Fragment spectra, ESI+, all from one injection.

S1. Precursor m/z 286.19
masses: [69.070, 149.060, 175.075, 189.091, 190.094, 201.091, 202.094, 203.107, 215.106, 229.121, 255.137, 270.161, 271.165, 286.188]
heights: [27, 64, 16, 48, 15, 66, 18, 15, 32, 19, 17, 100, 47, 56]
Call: Low-mass fragments fit 69.070 C5H9+. Retention time: 295 s.

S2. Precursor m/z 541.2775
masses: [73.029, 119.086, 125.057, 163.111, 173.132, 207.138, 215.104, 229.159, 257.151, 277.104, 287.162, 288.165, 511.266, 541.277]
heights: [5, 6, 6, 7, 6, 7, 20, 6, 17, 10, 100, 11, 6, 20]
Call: Low-mass fragments fit 173.132 C13H17+, 119.086 C9H11+. Retention time: 313 s.

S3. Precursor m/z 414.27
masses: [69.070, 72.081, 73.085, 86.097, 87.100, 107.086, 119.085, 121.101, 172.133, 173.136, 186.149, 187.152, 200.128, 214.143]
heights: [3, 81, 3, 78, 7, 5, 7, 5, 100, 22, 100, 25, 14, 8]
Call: Low-mass fragments fit 119.085 C9H11+, 86.097 C5H12N+, 72.081 C4H10N+. Retention time: 288 s.

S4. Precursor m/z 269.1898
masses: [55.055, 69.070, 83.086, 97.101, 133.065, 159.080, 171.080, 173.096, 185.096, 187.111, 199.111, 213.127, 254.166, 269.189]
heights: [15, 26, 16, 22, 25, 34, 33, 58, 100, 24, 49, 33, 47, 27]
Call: Low-mass fragments fit 97.101 C7H13+, 83.086 C6H11+, 69.070 C5H9+, 55.055 C4H7+. Retention time: 298 s.

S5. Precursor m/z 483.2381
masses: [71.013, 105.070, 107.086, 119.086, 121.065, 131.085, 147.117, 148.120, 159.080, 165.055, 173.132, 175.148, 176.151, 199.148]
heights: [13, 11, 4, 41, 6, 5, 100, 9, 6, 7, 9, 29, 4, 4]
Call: Low-mass fragments fit 173.132 C13H17+, 147.117 C11H15+, 121.065 C8H9O+, 119.086 C9H11+, 105.070 C8H9+, 71.013 C3H3O2+. Retention time: 318 s.

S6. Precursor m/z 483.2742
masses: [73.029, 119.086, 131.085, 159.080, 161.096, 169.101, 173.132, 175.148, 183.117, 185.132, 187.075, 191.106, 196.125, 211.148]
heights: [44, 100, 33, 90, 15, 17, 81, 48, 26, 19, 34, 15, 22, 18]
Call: Low-mass fragments fit 173.132 C13H17+, 169.101 C13H13+, 131.085 C10H11+, 119.086 C9H11+, 73.029 C3H5O2+. Retention time: 314 s.

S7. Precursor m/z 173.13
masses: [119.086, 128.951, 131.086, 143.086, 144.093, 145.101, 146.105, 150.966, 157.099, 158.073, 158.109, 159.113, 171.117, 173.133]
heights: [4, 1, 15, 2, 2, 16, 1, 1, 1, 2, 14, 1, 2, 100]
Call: Unknown. Retention time: 315 s.

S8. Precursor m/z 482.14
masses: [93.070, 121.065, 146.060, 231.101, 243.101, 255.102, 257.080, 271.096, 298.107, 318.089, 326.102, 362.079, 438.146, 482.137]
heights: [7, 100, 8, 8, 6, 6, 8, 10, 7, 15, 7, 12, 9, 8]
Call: Low-mass fragments fit 121.065 C8H9O+, 93.070 C7H9+. Retention time: 309 s.

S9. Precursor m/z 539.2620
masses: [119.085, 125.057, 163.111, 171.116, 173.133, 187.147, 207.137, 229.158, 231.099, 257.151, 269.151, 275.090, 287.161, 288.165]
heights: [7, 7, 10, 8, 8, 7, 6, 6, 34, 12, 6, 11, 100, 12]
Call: Low-mass fragments fit 173.133 C13H17+, 171.116 C13H15+, 119.085 C9H11+. Retention time: 302 s.

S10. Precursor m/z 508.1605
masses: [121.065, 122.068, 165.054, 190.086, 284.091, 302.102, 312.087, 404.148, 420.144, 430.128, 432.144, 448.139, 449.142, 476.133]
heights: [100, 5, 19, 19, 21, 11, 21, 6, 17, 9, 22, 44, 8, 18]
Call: Low-mass fragments fit 121.065 C8H9O+. Retention time: 298 s.

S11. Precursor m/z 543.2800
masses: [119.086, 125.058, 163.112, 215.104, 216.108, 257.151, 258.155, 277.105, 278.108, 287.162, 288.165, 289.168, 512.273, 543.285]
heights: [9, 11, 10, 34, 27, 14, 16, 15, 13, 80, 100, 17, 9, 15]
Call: Low-mass fragments fit 163.112 C11H15O+, 119.086 C9H11+. Retention time: 315 s.

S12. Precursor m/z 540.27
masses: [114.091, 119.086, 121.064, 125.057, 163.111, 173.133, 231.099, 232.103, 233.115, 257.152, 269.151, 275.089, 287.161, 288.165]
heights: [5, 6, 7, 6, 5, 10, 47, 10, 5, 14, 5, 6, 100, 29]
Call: Low-mass fragments fit 173.133 C13H17+, 119.086 C9H11+. Retention time: 304 s.

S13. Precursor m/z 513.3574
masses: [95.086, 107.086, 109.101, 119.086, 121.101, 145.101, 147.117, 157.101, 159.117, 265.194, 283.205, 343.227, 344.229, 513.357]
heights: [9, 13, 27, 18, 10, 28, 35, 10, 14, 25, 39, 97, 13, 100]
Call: Low-mass fragments fit 159.117 C12H15+, 157.101 C12H13+, 147.117 C11H15+, 145.101 C11H13+, 119.086 C9H11+, 109.101 C8H13+, 107.086 C8H11+, 95.086 C7H11+. Retention time: 311 s.

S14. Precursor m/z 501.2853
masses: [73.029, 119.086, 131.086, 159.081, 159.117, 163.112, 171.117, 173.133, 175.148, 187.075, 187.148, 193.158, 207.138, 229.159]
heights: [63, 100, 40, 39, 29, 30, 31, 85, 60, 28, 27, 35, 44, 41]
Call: Low-mass fragments fit 173.133 C13H17+, 171.117 C13H15+, 159.117 C12H15+, 131.086 C10H11+, 119.086 C9H11+, 73.029 C3H5O2+. Retention time: 315 s.

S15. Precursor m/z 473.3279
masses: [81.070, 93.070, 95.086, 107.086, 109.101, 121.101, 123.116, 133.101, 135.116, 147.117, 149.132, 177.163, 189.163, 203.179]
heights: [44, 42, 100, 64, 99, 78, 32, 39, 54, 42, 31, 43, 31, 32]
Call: Low-mass fragments fit 149.132 C11H17+, 147.117 C11H15+, 135.116 C10H15+, 133.101 C10H13+, 123.116 C9H15+, 109.101 C8H13+, 107.086 C8H11+, 95.086 C7H11+, 93.070 C7H9+, 81.070 C6H9+. Retention time: 305 s.

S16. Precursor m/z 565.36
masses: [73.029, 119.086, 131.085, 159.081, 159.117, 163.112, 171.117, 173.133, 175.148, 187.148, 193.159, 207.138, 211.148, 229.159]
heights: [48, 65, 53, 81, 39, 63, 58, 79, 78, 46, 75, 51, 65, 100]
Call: Low-mass fragments fit 173.133 C13H17+, 171.117 C13H15+, 159.117 C12H15+, 131.085 C10H11+, 119.086 C9H11+, 73.029 C3H5O2+. Retention time: 316 s.

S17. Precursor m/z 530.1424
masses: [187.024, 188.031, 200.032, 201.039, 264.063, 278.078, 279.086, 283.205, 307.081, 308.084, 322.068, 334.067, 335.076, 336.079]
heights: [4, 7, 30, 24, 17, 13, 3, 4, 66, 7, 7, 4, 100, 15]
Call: No confident match or formula. Retention time: 301 s.

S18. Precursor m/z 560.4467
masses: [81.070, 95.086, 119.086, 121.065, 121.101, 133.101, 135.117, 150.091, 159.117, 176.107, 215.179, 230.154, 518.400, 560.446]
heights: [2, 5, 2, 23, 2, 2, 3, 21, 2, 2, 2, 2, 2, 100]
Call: Low-mass fragments fit 159.117 C12H15+, 135.117 C10H15+, 133.101 C10H13+, 119.086 C9H11+, 95.086 C7H11+, 81.070 C6H9+. Retention time: 289 s.

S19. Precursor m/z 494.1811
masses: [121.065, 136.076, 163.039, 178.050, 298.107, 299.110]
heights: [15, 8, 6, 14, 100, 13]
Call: Low-mass fragments fit 136.076 C8H10NO+, 121.065 C8H9O+. Retention time: 317 s.

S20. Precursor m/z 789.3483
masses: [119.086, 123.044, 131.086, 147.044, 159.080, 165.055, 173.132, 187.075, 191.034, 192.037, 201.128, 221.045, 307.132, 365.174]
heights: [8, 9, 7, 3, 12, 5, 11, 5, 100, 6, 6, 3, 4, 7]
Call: Low-mass fragments fit 173.132 C13H17+, 131.086 C10H11+, 123.044 C7H7O2+, 119.086 C9H11+. Retention time: 291 s.

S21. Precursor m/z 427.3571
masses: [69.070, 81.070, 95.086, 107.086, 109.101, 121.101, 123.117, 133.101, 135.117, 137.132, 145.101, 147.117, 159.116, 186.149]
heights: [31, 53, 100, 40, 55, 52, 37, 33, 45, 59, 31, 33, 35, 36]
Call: Low-mass fragments fit 159.116 C12H15+, 147.117 C11H15+, 145.101 C11H13+, 137.132 C10H17+, 135.117 C10H15+, 133.101 C10H13+, 123.117 C9H15+, 109.101 C8H13+, 107.086 C8H11+, 95.086 C7H11+, 81.070 C6H9+, 69.070 C5H9+. Retention time: 310 s.

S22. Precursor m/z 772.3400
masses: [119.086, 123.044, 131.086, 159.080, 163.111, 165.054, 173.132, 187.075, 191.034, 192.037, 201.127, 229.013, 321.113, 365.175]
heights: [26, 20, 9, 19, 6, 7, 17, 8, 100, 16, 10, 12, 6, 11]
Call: Low-mass fragments fit 173.132 C13H17+, 131.086 C10H11+, 123.044 C7H7O2+, 119.086 C9H11+. Retention time: 292 s.

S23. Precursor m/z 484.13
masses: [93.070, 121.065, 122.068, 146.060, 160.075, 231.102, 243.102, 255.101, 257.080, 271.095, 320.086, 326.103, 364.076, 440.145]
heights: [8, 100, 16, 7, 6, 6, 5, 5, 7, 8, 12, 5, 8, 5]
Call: Low-mass fragments fit 121.065 C8H9O+, 93.070 C7H9+. Retention time: 310 s.

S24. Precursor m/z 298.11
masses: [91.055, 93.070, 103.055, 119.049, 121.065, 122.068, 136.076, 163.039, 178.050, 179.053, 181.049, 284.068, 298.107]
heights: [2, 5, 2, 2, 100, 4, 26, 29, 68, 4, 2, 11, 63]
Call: Low-mass fragments fit 136.076 C8H10NO+, 121.065 C8H9O+, 93.070 C7H9+. Retention time: 318 s.

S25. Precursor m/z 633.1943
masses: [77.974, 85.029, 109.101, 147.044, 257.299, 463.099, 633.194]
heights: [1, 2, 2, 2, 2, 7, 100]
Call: Low-mass fragments fit 109.101 C8H13+, 85.029 C4H5O2+. Retention time: 309 s.

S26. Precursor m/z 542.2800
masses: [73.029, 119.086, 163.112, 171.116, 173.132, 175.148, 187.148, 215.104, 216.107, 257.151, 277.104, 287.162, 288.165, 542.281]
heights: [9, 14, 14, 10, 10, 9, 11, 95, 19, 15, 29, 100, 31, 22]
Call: Likely formula C29H42O8 ([M+Na]+, ion C29H42NaO8+). The selected precursor is its M+1 isotope peak. (p = 0.79). Retention time: 316 s.

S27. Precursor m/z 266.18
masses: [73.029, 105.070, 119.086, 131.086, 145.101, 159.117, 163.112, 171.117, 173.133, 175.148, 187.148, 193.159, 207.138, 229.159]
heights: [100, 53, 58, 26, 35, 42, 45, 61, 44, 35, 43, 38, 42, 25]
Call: Unassigned. Retention time: 314 s.

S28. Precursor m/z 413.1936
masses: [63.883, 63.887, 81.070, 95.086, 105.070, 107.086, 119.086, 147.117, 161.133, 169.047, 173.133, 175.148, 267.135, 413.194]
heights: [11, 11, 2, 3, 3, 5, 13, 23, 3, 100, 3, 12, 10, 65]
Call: Low-mass fragments fit 147.117 C11H15+, 119.086 C9H11+, 107.086 C8H11+. Retention time: 303 s.

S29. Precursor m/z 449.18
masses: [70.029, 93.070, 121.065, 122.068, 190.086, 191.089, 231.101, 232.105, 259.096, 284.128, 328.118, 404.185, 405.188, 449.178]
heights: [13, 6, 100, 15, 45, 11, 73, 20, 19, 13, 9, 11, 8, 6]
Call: Ion formula probably C26H26NO6+. The selected precursor is its M+1 isotope peak. (p = 0.68). Retention time: 288 s.

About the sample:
Source: Euphorbiaceae
Instrument: Q-Exactive Plus
Preparation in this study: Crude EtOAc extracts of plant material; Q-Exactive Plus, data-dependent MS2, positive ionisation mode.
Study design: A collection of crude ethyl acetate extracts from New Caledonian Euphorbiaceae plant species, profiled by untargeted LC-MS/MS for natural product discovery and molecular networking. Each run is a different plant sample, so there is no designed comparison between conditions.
Method: Q-Exactive Plus, ddMS2, positive mode
Setting: New Caledonia
Extract: ethyl acetate
Material: plant crude extract
Title: New Caledonian Euphorbiaceae part1
Accession: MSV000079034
